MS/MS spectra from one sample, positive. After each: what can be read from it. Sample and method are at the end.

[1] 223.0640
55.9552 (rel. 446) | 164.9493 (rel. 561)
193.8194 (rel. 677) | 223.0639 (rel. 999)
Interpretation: Ion formula probably C9H19S3+. Some main peaks are unassigned, so the spectrum may be mixed. RT = 2.9 min

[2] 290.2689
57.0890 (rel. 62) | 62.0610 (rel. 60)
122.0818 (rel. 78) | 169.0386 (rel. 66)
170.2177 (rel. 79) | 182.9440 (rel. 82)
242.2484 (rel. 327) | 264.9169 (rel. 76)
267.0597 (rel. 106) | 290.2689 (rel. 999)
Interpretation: Ion formula C16H36NO3+; adduct and structure open. RT = 5.9 min

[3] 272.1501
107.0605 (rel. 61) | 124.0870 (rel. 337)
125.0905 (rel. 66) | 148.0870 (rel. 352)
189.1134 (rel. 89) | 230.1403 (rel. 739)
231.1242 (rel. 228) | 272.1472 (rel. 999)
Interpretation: Neutral losses: C2H2O to 230.1403. RT = 5.9 min

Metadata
Instrument: Q Exactive
Study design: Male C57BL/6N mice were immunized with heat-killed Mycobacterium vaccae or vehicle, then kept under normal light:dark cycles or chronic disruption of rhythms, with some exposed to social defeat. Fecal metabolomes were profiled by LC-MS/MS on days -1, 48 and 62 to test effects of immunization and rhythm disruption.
Run type: blank
Method: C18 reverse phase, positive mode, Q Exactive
Project: ONR Primary - Stool
